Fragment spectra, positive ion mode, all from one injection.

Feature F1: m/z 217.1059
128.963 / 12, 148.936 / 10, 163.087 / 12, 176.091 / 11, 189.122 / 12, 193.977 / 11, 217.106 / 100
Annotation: Reads as inorganic or metal-containing ion. A better scan would help confirm this. Elutes at 9.7 min.

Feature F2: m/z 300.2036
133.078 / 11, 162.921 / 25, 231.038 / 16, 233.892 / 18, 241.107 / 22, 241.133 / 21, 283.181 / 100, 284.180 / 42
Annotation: Ion formula probably C12H30NO7+. A better scan would help confirm this. Elutes at 9.8 min.

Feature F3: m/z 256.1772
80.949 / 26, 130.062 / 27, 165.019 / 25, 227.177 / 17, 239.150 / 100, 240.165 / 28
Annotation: Likely pentaethylene glycol, OCCOCCOCCOCCOCCO (C10H22O6, [M+NH4]+). A better scan would help confirm this. Elutes at 9.8 min.
Possible structures for C10H22O6 [M+NH4]+ (probability): pentaethylene glycol, OCCOCCOCCOCCOCCO (75%) | none of these (25%)
Fragment ions: 239.150 C10H23O6+

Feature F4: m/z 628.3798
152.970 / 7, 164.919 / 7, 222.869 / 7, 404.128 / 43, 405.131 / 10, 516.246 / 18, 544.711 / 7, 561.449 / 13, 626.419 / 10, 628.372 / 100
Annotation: Tentatively Bemotrizinol, CCCCC(CC)COc1ccc(-c2nc(-c3ccc(OC)cc3)nc(-c3ccc(OCC(CC)CCCC)cc3O)n2)c(O)c1 (C38H49N3O5, [M+H]+). Elutes at 9.8 min.

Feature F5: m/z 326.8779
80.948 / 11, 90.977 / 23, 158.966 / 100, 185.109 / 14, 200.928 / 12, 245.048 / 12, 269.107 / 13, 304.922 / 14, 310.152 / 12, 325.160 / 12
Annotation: Reads as salt cluster ion (C2H4O4Cl2F3Na3K+). A better scan would help confirm this. Elutes at 9.9 min.

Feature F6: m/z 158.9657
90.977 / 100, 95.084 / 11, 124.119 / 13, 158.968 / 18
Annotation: Reads as salt cluster ion (C2H2O4Na3+). A better scan would help confirm this. Elutes at 9.9 min.

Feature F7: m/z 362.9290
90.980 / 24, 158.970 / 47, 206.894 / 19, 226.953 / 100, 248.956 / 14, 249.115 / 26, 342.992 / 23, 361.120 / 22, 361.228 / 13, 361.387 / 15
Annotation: Reads as inorganic or metal-containing ion. Elutes at 9.9 min.

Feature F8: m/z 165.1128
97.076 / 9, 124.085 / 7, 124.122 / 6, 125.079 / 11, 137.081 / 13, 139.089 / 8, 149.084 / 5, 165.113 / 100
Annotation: The ion is C8H13N4+. A better scan would help confirm this. Elutes at 9.9 min.

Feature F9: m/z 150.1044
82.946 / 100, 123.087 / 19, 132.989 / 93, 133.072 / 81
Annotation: Ion formula probably C8H12N3+. A better scan would help confirm this. Elutes at 9.9 min.

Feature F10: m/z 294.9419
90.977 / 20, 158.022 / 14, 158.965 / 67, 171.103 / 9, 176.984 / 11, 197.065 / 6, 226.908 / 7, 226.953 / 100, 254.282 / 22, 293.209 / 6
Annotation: Reads as salt cluster ion (C4O4F6Na3+). Elutes at 9.9 min.

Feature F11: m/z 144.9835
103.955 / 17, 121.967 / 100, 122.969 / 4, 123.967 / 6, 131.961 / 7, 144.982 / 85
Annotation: Ion formula probably C5H2N2NaS+. A better scan would help confirm this. Some main peaks are unassigned, so the spectrum may be mixed. Elutes at 10.0 min.

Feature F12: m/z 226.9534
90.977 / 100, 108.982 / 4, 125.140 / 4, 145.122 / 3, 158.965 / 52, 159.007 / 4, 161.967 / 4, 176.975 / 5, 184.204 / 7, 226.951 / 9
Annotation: Reads as salt cluster ion (C3HO4F3Na3+). Elutes at 10.0 min.

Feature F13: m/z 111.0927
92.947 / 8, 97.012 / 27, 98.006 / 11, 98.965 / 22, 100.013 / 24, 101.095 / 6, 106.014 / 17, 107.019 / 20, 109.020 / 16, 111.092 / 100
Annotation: Ion formula probably C6H11N2+. A better scan would help confirm this. Elutes at 10.0 min.

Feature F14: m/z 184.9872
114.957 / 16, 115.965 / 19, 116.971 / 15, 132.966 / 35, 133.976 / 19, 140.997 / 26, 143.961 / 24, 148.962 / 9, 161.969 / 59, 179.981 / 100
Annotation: Reads as inorganic or metal-containing ion. Elutes at 10.0 min.

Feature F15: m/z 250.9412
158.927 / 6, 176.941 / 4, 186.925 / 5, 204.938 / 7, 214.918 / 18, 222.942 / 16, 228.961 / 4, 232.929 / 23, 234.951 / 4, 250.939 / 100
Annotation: Reads as inorganic or metal-containing ion. Elutes at 10.0 min.

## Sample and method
Species: Homo sapiens
Acquired on: maXis
Extract: ethanol-water 1:1
Material: facial skin swab
Method: C18 reverse phase, ESI positive, maXis
Clinical group: healthy
Title: Shiseido skin samples
Keywords: skin, beauty products
MassIVE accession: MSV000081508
